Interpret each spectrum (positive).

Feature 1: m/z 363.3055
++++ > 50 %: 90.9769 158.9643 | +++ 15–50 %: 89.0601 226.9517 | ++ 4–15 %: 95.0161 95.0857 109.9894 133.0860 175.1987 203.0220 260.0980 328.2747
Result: By mass alone: 133.0860 C6H13O3+, 89.0601 C4H9O2+. No formula scored well. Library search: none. It comes off at 5.9 min.

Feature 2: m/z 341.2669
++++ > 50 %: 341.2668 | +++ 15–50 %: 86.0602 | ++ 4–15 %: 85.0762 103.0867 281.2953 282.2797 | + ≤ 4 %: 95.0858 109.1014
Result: Ion formula C18H38NaO4+; adduct and structure open. This ion alone may not settle the call. It comes off at 5.9 min.

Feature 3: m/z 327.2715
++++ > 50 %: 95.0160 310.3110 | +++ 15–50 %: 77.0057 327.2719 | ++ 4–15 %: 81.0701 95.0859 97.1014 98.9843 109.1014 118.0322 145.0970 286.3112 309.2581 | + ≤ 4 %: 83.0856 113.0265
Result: By mass alone: 109.1014 C8H13+, 97.1014 C7H13+, 95.0859 C7H11+, 81.0701 C6H9+. No formula scored well. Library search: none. It comes off at 5.7 min.

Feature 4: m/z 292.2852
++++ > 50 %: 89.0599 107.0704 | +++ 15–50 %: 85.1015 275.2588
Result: Tentatively 2-(2-dodecoxyethoxy)ethanol, CCCCCCCCCCCCOCCOCCO or a related isomer (C16H34O3, [M+NH4]+). Class: Organooxygen compounds. It comes off at 5.9 min.
Peak assignments: 85.1015 = C6H13+; 107.0704 = C4H11O3+ (C12H27N lost); 275.2588 = C16H35O3+ (NH3 lost)
Candidates for C16H34O3 [M+NH4]+, with the chance of each: 2-(2-dodecoxyethoxy)ethanol, CCCCCCCCCCCCOCCOCCO 0.54; 2-[2-(10-methylundecoxy)ethoxy]ethanol, CC(C)CCCCCCCCCOCCOCCO 0.04; 2-[2-(9-methylundecoxy)ethoxy]ethanol, CCC(C)CCCCCCCCOCCOCCO 0.03; something else 0.39

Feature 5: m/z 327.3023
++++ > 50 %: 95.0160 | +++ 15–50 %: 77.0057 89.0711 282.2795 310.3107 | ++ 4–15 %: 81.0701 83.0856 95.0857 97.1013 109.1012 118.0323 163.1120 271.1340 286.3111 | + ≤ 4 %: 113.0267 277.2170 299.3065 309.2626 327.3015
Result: By mass alone: 109.1012 C8H13+, 97.1013 C7H13+, 95.0857 C7H11+, 89.0711 C3H9N2O+, 81.0701 C6H9+. No formula scored well. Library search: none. It comes off at 5.8 min.

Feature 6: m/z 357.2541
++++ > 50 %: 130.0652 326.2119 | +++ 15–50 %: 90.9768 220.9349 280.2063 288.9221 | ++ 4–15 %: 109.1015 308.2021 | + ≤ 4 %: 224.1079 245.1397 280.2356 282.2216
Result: Best ion formula, uncertain: C22H33N2O2+. It comes off at 5.5 min.
Peak assignments: 109.1015 = C8H13+; 130.0652 = C9H8N+; 280.2063 = C20H26N+ (C2H7NO2 lost); 308.2021 = C21H26NO+ (CH7NO lost); 326.2119 = C21H28NO2+ (CH5N lost)

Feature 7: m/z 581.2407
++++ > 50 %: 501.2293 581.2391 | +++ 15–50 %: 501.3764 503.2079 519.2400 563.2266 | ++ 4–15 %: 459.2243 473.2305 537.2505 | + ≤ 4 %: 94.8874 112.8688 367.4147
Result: Neutral losses: CO2 to 537.2505. Ranked ion formulas (unconfirmed): C32H37O10+ 0.72. If right, neutral C32H36O10, [M+H]+. If C32H37O10+: peaks explained: 563.2266 C32H35O9+, 537.2505 C31H37O8+, 519.2400 C31H35O7+, 503.2079 C30H31O7+, 501.2293 C31H33O6+. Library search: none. It comes off at 5.7 min.

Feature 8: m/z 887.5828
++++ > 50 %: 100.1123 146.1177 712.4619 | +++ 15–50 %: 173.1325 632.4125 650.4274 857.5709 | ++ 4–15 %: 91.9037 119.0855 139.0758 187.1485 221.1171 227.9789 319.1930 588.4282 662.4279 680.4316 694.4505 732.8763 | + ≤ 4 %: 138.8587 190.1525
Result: Neutral losses: CH2O to 857.5709. By mass alone: 173.1325 C13H17+, 146.1177 C7H16NO2+, 100.1123 C6H14N+. No formula scored well. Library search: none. It comes off at 5.7 min.

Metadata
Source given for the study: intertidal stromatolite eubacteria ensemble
MS platform: Q Exactive
Preparation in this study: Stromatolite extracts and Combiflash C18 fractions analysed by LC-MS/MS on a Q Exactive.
Setting: intertidal pool
Project: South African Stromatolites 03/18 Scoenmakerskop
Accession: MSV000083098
